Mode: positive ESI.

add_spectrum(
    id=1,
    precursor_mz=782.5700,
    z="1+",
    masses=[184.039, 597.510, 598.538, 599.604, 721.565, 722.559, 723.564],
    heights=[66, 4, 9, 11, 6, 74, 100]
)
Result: Ion formula C44H81NO8P+; adduct and structure open. Retention 19.1 min.

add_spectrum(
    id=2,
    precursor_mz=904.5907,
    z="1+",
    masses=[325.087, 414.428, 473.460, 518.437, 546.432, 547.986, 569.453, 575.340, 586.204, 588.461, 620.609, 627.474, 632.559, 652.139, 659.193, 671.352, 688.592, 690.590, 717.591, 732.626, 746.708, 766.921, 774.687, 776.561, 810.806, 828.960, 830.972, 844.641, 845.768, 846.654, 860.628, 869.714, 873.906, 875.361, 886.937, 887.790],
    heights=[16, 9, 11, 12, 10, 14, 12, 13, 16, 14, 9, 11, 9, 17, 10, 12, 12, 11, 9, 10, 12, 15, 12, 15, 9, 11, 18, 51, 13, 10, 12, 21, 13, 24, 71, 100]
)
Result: Tentative composition C47H87NO13P+. Some main peaks are unassigned, so the spectrum may be mixed. Retention 17.2 min.

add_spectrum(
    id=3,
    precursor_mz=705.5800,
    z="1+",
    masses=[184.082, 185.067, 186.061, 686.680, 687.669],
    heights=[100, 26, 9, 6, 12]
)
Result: Tentative composition C40H82O7P+. A better scan would help confirm this. Some main peaks are unassigned, so the spectrum may be mixed. Retention 18.4 min.

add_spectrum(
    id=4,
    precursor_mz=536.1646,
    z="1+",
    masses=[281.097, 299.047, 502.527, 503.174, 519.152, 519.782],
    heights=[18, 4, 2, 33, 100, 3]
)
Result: Likely siloxane background ion. A better scan would help confirm this. Estimated probability 0.93. Retention 18.9 min.

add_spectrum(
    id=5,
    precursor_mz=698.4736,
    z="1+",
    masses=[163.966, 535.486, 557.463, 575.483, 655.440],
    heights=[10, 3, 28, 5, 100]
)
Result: Ion formula C36H70NNaO8P+; adduct and structure open. A better scan would help confirm this. Some main peaks are unassigned, so the spectrum may be mixed. Retention 18.2 min.

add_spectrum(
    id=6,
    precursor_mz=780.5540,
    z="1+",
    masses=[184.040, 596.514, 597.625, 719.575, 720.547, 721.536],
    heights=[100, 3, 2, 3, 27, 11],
    ann=["C11H6NO2+", "", "", "", "C43H77O6P+•", ""]
)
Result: Probably PC 36:5, C44H78NO8P, as [M+H]+. Estimated probability 0.84. Retention 17.4 min.

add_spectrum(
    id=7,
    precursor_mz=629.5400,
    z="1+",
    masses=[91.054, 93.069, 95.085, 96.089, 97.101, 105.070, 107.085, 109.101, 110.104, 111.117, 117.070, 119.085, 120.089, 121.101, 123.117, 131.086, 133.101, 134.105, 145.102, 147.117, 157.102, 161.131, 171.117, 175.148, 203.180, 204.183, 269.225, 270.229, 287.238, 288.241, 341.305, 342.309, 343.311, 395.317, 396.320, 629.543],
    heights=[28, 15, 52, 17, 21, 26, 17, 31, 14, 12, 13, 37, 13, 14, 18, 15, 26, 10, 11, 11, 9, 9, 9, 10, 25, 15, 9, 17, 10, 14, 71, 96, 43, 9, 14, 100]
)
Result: Tentative composition C41H71O4+. The selected precursor is its M+2 isotope peak. Estimated probability 0.74. Retention 17.1 min.

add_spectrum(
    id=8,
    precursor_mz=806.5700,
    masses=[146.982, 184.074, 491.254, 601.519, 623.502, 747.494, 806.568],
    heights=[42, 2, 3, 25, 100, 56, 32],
    ann=["C2H5NaO4P+", "", "", "", "", "C41H73NaO8P+", "precursor"]
)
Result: Probably PC 36:3, C44H82NO8P, as [M+Na]+. Estimated probability 0.83. Retention 19.6 min.

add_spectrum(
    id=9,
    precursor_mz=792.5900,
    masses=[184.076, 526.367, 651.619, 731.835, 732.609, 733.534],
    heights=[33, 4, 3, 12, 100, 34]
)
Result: Tentative composition C46H83NO7P+. A better scan would help confirm this. Retention 20.2 min.

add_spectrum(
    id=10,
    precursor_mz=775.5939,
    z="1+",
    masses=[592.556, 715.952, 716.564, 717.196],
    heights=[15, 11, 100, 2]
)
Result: Tentative composition C42H84N2O8P+. A better scan would help confirm this. Retention 19.5 min.

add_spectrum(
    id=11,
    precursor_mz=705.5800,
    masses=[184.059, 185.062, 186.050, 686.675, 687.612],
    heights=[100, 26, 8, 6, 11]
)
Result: Tentative composition C40H82O7P+. A better scan would help confirm this. Retention 18.3 min.

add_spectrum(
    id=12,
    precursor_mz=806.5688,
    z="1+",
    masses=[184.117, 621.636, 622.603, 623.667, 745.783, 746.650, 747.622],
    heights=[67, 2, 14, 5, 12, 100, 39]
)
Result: Tentative composition C46H81NO8P+. Some main peaks are unassigned, so the spectrum may be mixed. Retention 17.9 min.

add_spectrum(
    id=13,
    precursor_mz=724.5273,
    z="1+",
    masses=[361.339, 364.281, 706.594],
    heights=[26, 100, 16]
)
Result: Tentative composition C41H75NO7P+. A better scan would help confirm this. Retention 20.3 min.

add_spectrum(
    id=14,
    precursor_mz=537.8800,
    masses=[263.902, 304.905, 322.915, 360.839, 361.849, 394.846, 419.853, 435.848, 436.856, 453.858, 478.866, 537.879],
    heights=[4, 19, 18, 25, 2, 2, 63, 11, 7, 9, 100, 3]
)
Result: Likely inorganic or metal-containing ion. Estimated probability 0.80. Retention 17.1 min.

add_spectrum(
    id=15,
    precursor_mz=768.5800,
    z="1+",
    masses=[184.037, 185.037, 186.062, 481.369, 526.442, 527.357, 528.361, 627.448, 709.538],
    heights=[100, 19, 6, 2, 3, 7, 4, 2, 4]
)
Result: Tentative composition C44H81NO7P+. The selected precursor is its M+2 isotope peak. Estimated probability 0.64. Retention 19.9 min.

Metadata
Instrument: LTQ Velos ETD
Run type: pooled QC
Method: LC-MS/MS lipidomics, positive mode
Project: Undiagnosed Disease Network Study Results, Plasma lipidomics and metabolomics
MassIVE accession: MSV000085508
